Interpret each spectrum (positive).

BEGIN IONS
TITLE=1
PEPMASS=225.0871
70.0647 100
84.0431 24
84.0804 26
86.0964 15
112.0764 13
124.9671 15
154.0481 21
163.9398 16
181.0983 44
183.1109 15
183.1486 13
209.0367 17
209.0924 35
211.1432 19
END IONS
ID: Best ion formula, uncertain: C8H14N2NaO4+. This spectrum alone may not be enough to confirm it. It comes off at 479 s.
Structure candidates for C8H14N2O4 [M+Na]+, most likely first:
- 0.30 Hydroxyprolyl-Alanine, CC(NC(=O)C1CC(O)CN1)C(=O)O
- 0.03 2-[[(2S)-2-acetamidopropanoyl]amino]propanoic acid, CC(=O)NC(C)C(=O)NC(C)C(=O)O
- 0.67 other
Assigned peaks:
- 70.0647 C4H8N+
- 84.0431 C2H7NNaO+
- 84.0804 C5H10N+
- 86.0964 C5H12N+
- 112.0764 C6H10NO+
- 154.0481 C5H9NNaO3+

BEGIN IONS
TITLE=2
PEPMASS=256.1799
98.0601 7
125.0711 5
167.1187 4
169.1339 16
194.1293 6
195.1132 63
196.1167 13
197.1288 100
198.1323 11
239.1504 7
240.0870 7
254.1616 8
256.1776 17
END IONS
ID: Best ion formula, uncertain: C11H22N5O2+. Class: Carboxylic acids and derivatives. It comes off at 467 s.
Structure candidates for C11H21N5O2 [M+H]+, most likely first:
- 0.16 CC(C)C1NC(=O)C(CCCNC(=N)N)NC1=O (in silico)
- 0.84 other
Assigned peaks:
- 98.0601 C5H8NO+
- 125.0711 C6H9N2O+
- 167.1187 C9H15N2O+
- 169.1339 C9H17N2O+
- 194.1293 C10H16N3O+
- 195.1132 C10H15N2O2+
- 197.1288 C10H17N2O2+
- 239.1504 C11H19N4O2+
- 256.1776 C11H22N5O2+ precursor

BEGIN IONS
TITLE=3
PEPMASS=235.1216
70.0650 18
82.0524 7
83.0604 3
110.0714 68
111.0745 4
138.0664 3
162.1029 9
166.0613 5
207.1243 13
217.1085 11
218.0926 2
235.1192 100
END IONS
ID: Tentatively Cyclo(his-pro), O=C1C(Cc2cnc[nH]2)N=C(O)C2CCCN12 (C11H14N4O2, [M+H]+). Class: Carboxylic acids and derivatives. It comes off at 459 s.
Structure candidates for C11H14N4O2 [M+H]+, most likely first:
- 0.58 Cyclo(his-pro), O=C1C(Cc2cnc[nH]2)N=C(O)C2CCCN12
- 0.42 other
Assigned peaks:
- 70.0650 C4H8N+
- 110.0714 C5H8N3+
- 138.0664 C6H8N3O+
- 162.1029 C9H12N3+
- 166.0613 C7H8N3O2+
- 207.1243 C10H15N4O+
- 217.1085 C11H13N4O+
- 235.1192 C11H15N4O2+ precursor

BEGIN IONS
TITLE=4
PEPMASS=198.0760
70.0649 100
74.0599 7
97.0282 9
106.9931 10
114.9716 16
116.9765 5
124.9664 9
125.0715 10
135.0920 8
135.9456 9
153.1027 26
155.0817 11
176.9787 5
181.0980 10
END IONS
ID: Low-mass fragments fit 125.0715 C6H9N2O+, 74.0599 C3H8NO+, 70.0649 C4H8N+. Often a marker: 70.0649 (proline immonium); isomers are possible. Formula: undetermined. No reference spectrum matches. It comes off at 495 s.

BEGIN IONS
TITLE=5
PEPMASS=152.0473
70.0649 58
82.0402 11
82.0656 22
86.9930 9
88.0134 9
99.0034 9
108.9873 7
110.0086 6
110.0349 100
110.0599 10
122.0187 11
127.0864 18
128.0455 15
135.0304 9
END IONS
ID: Best ion formula, uncertain: C6H6N3O2+. It comes off at 498 s.

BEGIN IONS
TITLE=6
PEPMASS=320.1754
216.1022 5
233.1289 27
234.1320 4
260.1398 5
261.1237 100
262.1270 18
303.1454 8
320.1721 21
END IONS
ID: Tentatively N=C(N)NCCCC1NC(=O)C(Cc2ccc(O)cc2)NC1=O or a related isomer (C15H21N5O3, [M+H]+). It comes off at 475 s.
Structure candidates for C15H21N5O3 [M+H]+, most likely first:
- 0.68 N=C(N)NCCCC1NC(=O)C(Cc2ccc(O)cc2)NC1=O
- 0.32 other
Assigned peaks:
- 216.1022 C13H14NO2+
- 233.1289 C13H17N2O2+
- 260.1398 C14H18N3O2+
- 261.1237 C14H17N2O3+
- 303.1454 C15H19N4O3+
- 320.1721 C15H22N5O3+ precursor

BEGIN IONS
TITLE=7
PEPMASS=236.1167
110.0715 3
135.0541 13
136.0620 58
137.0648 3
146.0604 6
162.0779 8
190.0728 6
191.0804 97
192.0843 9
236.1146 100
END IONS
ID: Likely formula C10H13N5O2 ([M+H]+, ion C10H14N5O2+). Class: Imidazopyrimidines. It comes off at 473 s.
Assigned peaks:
- 135.0541 C5H5N5+•
- 136.0620 C5H6N5+
- 162.0779 C7H8N5+
- 190.0728 C8H8N5O+
- 236.1146 C10H14N5O2+ precursor

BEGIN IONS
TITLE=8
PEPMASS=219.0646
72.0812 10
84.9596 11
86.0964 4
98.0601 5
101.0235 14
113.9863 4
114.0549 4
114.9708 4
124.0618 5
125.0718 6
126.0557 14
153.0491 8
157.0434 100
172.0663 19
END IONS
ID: Low-mass fragments fit 126.0557 C6H8NO2+, 125.0718 C6H9N2O+, 101.0235 C4H5O3+, 72.0812 C4H10N+. Formula: undetermined. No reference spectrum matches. It comes off at 499 s.

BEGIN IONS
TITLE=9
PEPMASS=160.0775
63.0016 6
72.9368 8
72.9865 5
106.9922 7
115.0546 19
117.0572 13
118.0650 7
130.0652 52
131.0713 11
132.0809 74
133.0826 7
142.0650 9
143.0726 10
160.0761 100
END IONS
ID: Tentatively quinolin-4-ylmethanol, OCc1ccnc2ccccc12 (C10H9NO, [M+H]+). It comes off at 505 s.
Structure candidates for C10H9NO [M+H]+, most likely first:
- 0.57 quinolin-4-ylmethanol, OCc1ccnc2ccccc12
- 0.43 other
Assigned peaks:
- 115.0546 C9H7+
- 117.0572 C8H7N+•
- 118.0650 C8H8N+
- 130.0652 C9H8N+
- 132.0809 C9H10N+
- 142.0650 C10H8N+
- 143.0726 C10H9N+•
- 160.0761 C10H10NO+ precursor

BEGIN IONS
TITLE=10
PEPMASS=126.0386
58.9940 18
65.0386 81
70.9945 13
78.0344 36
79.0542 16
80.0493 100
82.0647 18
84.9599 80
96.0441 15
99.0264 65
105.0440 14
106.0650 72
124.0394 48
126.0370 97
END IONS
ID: Best ion formula, uncertain: C6H8NS+. It comes off at 518 s.
Assigned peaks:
- 58.9940 C2H3S+
- 65.0386 C5H5+
- 70.9945 C3H3S+
- 78.0344 C5H4N+
- 79.0542 C6H7+
- 80.0493 C5H6N+
- 82.0647 C5H8N+
- 99.0264 C5H7S+
- 126.0370 C6H8NS+ precursor

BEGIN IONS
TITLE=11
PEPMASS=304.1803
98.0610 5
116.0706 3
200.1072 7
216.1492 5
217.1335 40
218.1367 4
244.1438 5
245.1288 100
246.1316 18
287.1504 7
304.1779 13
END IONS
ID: Tentatively N=C(N)NCCCC1NC(=O)C(Cc2ccccc2)NC1=O or a related isomer (C15H21N5O2, [M+H]+). Class: Carboxylic acids and derivatives. It comes off at 518 s.
Structure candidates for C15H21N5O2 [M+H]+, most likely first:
- 0.44 N=C(N)NCCCC1NC(=O)C(Cc2ccccc2)NC1=O
- 0.56 other
Assigned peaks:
- 98.0610 C5H8NO+
- 200.1072 C13H14NO+
- 216.1492 C13H18N3+
- 217.1335 C13H17N2O+
- 244.1438 C14H18N3O+
- 245.1288 C14H17N2O2+
- 287.1504 C15H19N4O2+
- 304.1779 C15H22N5O2+ precursor

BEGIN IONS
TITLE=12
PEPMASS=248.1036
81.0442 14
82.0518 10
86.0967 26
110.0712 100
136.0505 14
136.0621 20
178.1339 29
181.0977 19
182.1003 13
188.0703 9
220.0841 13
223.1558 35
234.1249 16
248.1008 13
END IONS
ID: Best ion formula, uncertain: C10H15N3NaO3+. Another ion of the same compound would help confirm this. It comes off at 512 s.
Assigned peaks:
- 81.0442 C4H5N2+
- 86.0967 C5H12N+
- 110.0712 C5H8N3+
- 136.0505 C6H6N3O+
- 136.0621 C7H8N2O+•
- 181.0977 C9H13N2O2+
- 248.1008 C10H15N3NaO3+ precursor

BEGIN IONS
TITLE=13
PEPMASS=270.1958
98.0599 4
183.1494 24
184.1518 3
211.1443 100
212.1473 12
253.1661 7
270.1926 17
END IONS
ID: Tentatively cyclo(L-Leu-Arg), CC(C)CC1NC(=O)C(CCCNC(=N)N)NC1=O or a related isomer (C12H23N5O2, [M+H]+). It comes off at 514 s.
Structure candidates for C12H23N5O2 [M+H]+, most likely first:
- 0.20 cyclo(L-Leu-Arg), CC(C)CC1NC(=O)C(CCCNC(=N)N)NC1=O
- 0.08 CCC(C)C1NC(=O)C(CCCNC(=N)N)NC1=O (in silico)
- 0.72 other
Assigned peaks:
- 183.1494 C10H19N2O+
- 211.1443 C11H19N2O2+
- 253.1661 C12H21N4O2+
- 270.1926 C12H24N5O2+ precursor

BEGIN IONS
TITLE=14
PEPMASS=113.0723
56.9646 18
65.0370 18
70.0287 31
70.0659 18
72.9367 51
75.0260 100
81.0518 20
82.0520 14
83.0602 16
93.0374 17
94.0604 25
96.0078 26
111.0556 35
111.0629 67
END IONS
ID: Best ion formula, uncertain: C5H9N2O+. Some main peaks are unassigned, so the spectrum may be mixed. It comes off at 503 s.

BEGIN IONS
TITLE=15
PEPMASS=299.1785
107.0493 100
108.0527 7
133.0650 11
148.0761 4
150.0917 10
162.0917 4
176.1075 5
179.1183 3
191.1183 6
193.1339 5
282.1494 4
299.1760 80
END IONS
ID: Best ion formula, uncertain: C18H23N2O2+. It comes off at 462 s.
Assigned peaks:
- 107.0493 C7H7O+
- 133.0650 C9H9O+
- 150.0917 C9H12NO+
- 162.0917 C10H12NO+
- 176.1075 C11H14NO+
- 191.1183 C11H15N2O+
- 193.1339 C11H17N2O+
- 299.1760 C18H23N2O2+ precursor

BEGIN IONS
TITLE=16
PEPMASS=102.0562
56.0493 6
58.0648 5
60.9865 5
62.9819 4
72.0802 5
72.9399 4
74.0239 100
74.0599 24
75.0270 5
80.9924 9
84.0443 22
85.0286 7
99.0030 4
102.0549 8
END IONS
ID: Best ion formula, uncertain: C4H8NO2+. May be an in-source fragment. It comes off at 469 s.
Assigned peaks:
- 56.0493 C3H6N+
- 58.0648 C3H8N+
- 74.0239 C2H4NO2+
- 74.0599 C3H8NO+
- 84.0443 C4H6NO+
- 85.0286 C4H5O2+
- 102.0549 C4H8NO2+ precursor

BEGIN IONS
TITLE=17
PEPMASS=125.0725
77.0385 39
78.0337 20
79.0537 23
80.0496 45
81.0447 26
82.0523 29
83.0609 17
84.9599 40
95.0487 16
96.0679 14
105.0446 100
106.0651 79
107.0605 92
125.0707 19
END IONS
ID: Likely formula C6H8N2O ([M+H]+, ion C6H9N2O+). It comes off at 495 s.

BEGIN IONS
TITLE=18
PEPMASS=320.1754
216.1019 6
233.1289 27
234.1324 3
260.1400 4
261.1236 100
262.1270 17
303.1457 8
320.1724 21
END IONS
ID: Tentatively N=C(N)NCCCC1NC(=O)C(Cc2ccc(O)cc2)NC1=O or a related isomer (C15H21N5O3, [M+H]+). It comes off at 476 s.
Structure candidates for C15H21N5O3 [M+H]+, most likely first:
- 0.68 N=C(N)NCCCC1NC(=O)C(Cc2ccc(O)cc2)NC1=O
- 0.32 other
Assigned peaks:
- 216.1019 C13H14NO2+
- 233.1289 C13H17N2O2+
- 261.1236 C14H17N2O3+
- 303.1457 C15H19N4O3+
- 320.1724 C15H22N5O3+ precursor

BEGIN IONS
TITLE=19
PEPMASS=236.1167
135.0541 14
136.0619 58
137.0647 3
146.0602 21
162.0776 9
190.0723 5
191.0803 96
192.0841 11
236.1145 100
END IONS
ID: Likely formula C10H13N5O2 ([M+H]+, ion C10H14N5O2+). Class: Imidazopyrimidines. It comes off at 474 s.
Assigned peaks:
- 135.0541 C5H5N5+•
- 136.0619 C5H6N5+
- 162.0776 C7H8N5+
- 190.0723 C8H8N5O+
- 236.1145 C10H14N5O2+ precursor

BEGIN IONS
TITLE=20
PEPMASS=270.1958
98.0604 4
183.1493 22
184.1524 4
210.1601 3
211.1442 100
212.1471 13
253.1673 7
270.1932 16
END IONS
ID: Tentatively cyclo(L-Leu-Arg), CC(C)CC1NC(=O)C(CCCNC(=N)N)NC1=O or a related isomer (C12H23N5O2, [M+H]+). Class: Carboxylic acids and derivatives. It comes off at 515 s.
Structure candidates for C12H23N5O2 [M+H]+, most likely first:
- 0.20 cyclo(L-Leu-Arg), CC(C)CC1NC(=O)C(CCCNC(=N)N)NC1=O
- 0.08 CCC(C)C1NC(=O)C(CCCNC(=N)N)NC1=O (in silico)
- 0.72 other
Assigned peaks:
- 98.0604 C5H8NO+
- 183.1493 C10H19N2O+
- 211.1442 C11H19N2O2+
- 253.1673 C12H21N4O2+
- 270.1932 C12H24N5O2+ precursor

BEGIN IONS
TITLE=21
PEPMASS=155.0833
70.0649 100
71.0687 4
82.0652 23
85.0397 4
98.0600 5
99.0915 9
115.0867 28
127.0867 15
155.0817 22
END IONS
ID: Likely Cyclo-prolylglycine, O=C1NCC(=O)N2CCCC12 or a close isomer (C7H10N2O2, [M+H]+). Class: Carboxylic acids and derivatives. It comes off at 488 s.
Structure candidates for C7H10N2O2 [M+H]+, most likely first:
- 0.76 Cyclo-prolylglycine, O=C1NCC(=O)N2CCCC12
- 0.24 other
Assigned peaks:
- 70.0649 C4H8N+
- 82.0652 C5H8N+
- 85.0397 C3H5N2O+
- 98.0600 C5H8NO+
- 99.0915 C5H11N2+
- 127.0867 C6H11N2O+
- 155.0817 C7H11N2O2+ precursor

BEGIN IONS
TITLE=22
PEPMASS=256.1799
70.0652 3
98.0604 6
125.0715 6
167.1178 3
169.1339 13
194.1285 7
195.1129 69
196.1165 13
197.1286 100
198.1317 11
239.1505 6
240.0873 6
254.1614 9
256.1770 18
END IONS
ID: Best ion formula, uncertain: C11H22N5O2+. Class: Carboxylic acids and derivatives. It comes off at 469 s.
Structure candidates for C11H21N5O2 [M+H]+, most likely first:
- 0.16 CC(C)C1NC(=O)C(CCCNC(=N)N)NC1=O (in silico)
- 0.84 other
Assigned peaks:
- 98.0604 C5H8NO+
- 125.0715 C6H9N2O+
- 169.1339 C9H17N2O+
- 194.1285 C10H16N3O+
- 195.1129 C10H15N2O2+
- 197.1286 C10H17N2O2+
- 239.1505 C11H19N4O2+
- 256.1770 C11H22N5O2+ precursor

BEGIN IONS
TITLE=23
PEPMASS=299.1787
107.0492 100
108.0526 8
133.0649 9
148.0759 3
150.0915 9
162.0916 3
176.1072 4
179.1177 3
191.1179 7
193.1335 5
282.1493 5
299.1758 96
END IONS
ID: Best ion formula, uncertain: C18H23N2O2+. It comes off at 460 s.
Assigned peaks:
- 107.0492 C7H7O+
- 133.0649 C9H9O+
- 150.0915 C9H12NO+
- 176.1072 C11H14NO+
- 191.1179 C11H15N2O+
- 193.1335 C11H17N2O+
- 282.1493 C18H20NO2+
- 299.1758 C18H23N2O2+ precursor

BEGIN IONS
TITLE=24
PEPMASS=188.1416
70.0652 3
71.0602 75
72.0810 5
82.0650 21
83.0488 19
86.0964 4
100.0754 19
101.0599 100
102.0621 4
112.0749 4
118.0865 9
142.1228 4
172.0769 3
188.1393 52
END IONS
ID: Likely formula C8H17N3O2 ([M+H]+, ion C8H18N3O2+). It comes off at 508 s.
Assigned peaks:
- 71.0602 C3H7N2+
- 72.0810 C4H10N+
- 82.0650 C5H8N+
- 83.0488 C5H7O+
- 86.0964 C5H12N+
- 100.0754 C5H10NO+
- 101.0599 C5H9O2+
- 118.0865 C5H12NO2+
- 188.1393 C8H18N3O2+ precursor

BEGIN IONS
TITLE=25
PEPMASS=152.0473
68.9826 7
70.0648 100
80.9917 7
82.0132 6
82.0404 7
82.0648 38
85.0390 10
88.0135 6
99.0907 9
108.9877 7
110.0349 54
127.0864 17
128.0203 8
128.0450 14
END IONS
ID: Best ion formula, uncertain: C6H6N3O2+. Some main peaks are unassigned, so the spectrum may be mixed. It comes off at 496 s.

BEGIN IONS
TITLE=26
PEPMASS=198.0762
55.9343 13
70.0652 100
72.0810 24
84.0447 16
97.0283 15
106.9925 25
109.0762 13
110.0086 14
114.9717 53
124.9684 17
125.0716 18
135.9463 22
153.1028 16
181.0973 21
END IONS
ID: Low-mass fragments fit 125.0716 C6H9N2O+, 84.0447 C4H6NO+, 72.0810 C4H10N+, 70.0652 C4H8N+. Often a marker: 84.0447 (glutamate or glutamine fragment), 70.0652 (proline immonium); isomers are possible. Formula: undetermined. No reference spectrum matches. It comes off at 498 s.

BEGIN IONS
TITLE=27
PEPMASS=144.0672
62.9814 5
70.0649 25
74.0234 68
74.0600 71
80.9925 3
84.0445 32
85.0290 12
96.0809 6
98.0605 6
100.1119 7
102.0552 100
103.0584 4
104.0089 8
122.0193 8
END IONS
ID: Tentatively Acetyl-homoserine lactone, CC(=O)NC1CCOC1=O or a related isomer (C6H9NO3, [M+H]+). Class: Carboxylic acids and derivatives. It comes off at 470 s.
Structure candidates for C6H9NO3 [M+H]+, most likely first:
- 0.31 Acetyl-homoserine lactone, CC(=O)NC1CCOC1=O
- 0.69 other
Assigned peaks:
- 70.0649 C4H8N+
- 74.0234 C2H4NO2+
- 74.0600 C3H8NO+
- 84.0445 C4H6NO+
- 85.0290 C4H5O2+
- 98.0605 C5H8NO+
- 102.0552 C4H8NO2+

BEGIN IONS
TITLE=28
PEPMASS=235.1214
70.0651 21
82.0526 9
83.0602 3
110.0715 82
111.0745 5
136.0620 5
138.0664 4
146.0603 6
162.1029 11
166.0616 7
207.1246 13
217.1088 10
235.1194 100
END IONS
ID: Tentatively Cyclo(his-pro), O=C1C(Cc2cnc[nH]2)N=C(O)C2CCCN12 (C11H14N4O2, [M+H]+). It comes off at 463 s.
Structure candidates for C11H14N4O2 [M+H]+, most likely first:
- 0.57 Cyclo(his-pro), O=C1C(Cc2cnc[nH]2)N=C(O)C2CCCN12
- 0.43 other
Assigned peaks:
- 70.0651 C4H8N+
- 110.0715 C5H8N3+
- 138.0664 C6H8N3O+
- 146.0603 C9H8NO+
- 162.1029 C9H12N3+
- 166.0616 C7H8N3O2+
- 207.1246 C10H15N4O+
- 217.1088 C11H13N4O+
- 235.1194 C11H15N4O2+ precursor

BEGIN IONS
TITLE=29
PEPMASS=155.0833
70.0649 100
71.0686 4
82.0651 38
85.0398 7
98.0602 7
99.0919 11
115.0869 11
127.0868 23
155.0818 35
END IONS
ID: Likely Cyclo-prolylglycine, O=C1NCC(=O)N2CCCC12 or a close isomer (C7H10N2O2, [M+H]+). Class: Carboxylic acids and derivatives. It comes off at 490 s.
Structure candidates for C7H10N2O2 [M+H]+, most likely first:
- 0.77 Cyclo-prolylglycine, O=C1NCC(=O)N2CCCC12
- 0.23 other
Assigned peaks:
- 70.0649 C4H8N+
- 82.0651 C5H8N+
- 85.0398 C3H5N2O+
- 98.0602 C5H8NO+
- 99.0919 C5H11N2+
- 127.0868 C6H11N2O+
- 155.0818 C7H11N2O2+ precursor

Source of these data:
Sample origin: Nocardia
Mass spectrometer: maXis
Preparation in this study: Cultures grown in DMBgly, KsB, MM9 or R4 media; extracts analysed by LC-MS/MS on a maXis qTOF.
Sample: strain: IFM0406; medium: MM9
Title: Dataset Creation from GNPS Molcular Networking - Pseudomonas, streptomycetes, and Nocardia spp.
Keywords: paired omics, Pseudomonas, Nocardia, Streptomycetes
